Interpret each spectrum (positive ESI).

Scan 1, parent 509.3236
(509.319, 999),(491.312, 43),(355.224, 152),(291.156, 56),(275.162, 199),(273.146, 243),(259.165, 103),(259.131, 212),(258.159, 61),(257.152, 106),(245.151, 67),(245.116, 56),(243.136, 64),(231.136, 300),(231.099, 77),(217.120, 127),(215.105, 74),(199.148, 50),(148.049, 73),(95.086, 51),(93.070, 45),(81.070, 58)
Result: Formula candidates: C30H46NaO5+ 0.11. Losses from the precursor: H2O to 491.312. Fragments with one fitting formula: 95.086 C7H11+, 93.070 C7H9+, 81.070 C6H9+. RT = 7.9 min

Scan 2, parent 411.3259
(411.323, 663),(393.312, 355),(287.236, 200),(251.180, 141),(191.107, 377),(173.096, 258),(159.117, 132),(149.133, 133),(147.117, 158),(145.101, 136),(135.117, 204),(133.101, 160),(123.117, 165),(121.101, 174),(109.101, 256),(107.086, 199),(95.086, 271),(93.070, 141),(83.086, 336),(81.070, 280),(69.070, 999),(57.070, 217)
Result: Fragments with one fitting formula: 159.117 C12H15+, 149.133 C11H17+, 123.117 C9H15+, 109.101 C8H13+, 107.086 C8H11+, 95.086 C7H11+, 93.070 C7H9+, 83.086 C6H11+, 81.070 C6H9+, 69.070 C5H9+, 57.070 C4H9+. RT = 8.0 min

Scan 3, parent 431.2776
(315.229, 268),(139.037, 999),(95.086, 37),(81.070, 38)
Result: Formula candidates: C24H40NaO5+ 0.33. RT = 8.0 min

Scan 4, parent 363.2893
(363.289, 999) (C23H39O3+ (precursor)),(331.263, 80) (C22H35O2+ (CH4O lost)),(307.227, 99) (C19H31O3+ (C4H8 lost)),(179.143, 591) (C12H19O+ (C11H20O2 lost)),(149.133, 34) (C11H17+),(147.117, 33),(137.096, 32) (C9H13O+),(135.117, 33),(133.101, 30),(123.080, 263) (C8H11O+),(121.101, 37),(119.086, 35) (C9H11+),(109.101, 34) (C8H13+),(109.065, 41) (C7H9O+),(107.086, 52) (C8H11+),(95.086, 69) (C7H11+),(93.070, 38) (C7H9+),(85.065, 32) (C5H9O+),(81.070, 77) (C6H9+),(71.086, 38) (C5H11+),(69.070, 56) (C5H9+),(57.070, 32) (C4H9+)
Result: Tentatively methyl 11-(3,4-dimethyl-5-pentylfuran-2-yl)undec-10-enoate, CCCCCc1oc(C=CCCCCCCCCC(=O)OC)c(C)c1C or a related isomer (C23H38O3, [M+H]+). Confidence 0.56. RT = 8.0 min.
Chance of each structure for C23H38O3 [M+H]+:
  methyl 11-(3,4-dimethyl-5-pentylfuran-2-yl)undec-10-enoate, CCCCCc1oc(C=CCCCCCCCCC(=O)OC)c(C)c1C, p=0.56
  not listed, p=0.44

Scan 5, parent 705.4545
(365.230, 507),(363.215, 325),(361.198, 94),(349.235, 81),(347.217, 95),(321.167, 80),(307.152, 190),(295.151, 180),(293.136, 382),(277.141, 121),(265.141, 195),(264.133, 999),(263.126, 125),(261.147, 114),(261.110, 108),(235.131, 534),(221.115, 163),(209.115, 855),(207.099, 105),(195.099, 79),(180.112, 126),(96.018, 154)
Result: Formula candidates: C38H66NaO10+ 0.22. RT = 7.9 min

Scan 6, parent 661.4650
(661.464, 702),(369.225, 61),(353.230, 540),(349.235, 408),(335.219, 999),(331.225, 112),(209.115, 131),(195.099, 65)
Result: Formula candidates: C37H66NaO8+ 0.37. RT = 8.0 min

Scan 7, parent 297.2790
(265.253, 576) (C18H33O+ (CH4O lost)),(247.242, 812) (C18H31+ (CH6O2 lost)),(163.148, 325) (C12H19+ (C7H18O2 lost)),(149.133, 579) (C11H17+ (C8H20O2 lost)),(135.117, 818),(123.117, 282) (C9H15+ (C10H22O2 lost)),(121.101, 757),(111.117, 380) (C8H15+ (C11H22O2 lost)),(111.080, 255) (C7H11O+ (C12H26O lost)),(109.101, 602) (C8H13+ (C11H24O2 lost)),(107.086, 545) (C8H11+ (C11H26O2 lost)),(97.101, 798) (C7H13+),(97.065, 293) (C6H9O+),(95.086, 952) (C7H11+),(93.070, 395) (C7H9+),(83.086, 952) (C6H11+),(81.070, 860) (C6H9+),(71.086, 481) (C5H11+),(69.070, 999) (C5H9+),(67.055, 313) (C5H7+),(57.070, 598) (C4H9+),(55.055, 331) (C4H7+)
Result: A weak lead: FA 18:1 methyl ester, C19H36O2, [M+H]+. Confidence 0.65. RT = 7.9 min

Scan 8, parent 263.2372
(263.237, 999) (C18H31O+ (precursor)),(245.226, 617) (C18H29+ (H2O lost)),(175.148, 145) (C13H19+ (C5H12O lost)),(163.148, 133) (C12H19+ (C6H12O lost)),(161.133, 176) (C12H17+ (C6H14O lost)),(149.133, 161) (C11H17+ (C7H14O lost)),(147.117, 214),(135.117, 182),(133.101, 242),(123.117, 224) (C9H15+ (C9H16O lost)),(121.101, 230),(119.086, 197) (C9H11+ (C9H20O lost)),(109.101, 478) (C8H13+ (C10H18O lost)),(107.086, 183) (C8H11+ (C10H20O lost)),(105.070, 134) (C8H9+ (C10H22O lost)),(95.086, 650) (C7H11+ (C11H20O lost)),(93.070, 199) (C7H9+ (C11H22O lost)),(83.086, 140) (C6H11+ (C12H20O lost)),(81.070, 607) (C6H9+ (C12H22O lost)),(69.070, 135) (C5H9+ (C13H22O lost)),(67.055, 354) (C5H7+ (C13H24O lost)),(57.070, 148) (C4H9+)
Result: The ion is C18H31O+. Confidence 1.00. RT = 7.9 min

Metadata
Source given for the study: environmental samples
Acquired on: Q Exactive
Study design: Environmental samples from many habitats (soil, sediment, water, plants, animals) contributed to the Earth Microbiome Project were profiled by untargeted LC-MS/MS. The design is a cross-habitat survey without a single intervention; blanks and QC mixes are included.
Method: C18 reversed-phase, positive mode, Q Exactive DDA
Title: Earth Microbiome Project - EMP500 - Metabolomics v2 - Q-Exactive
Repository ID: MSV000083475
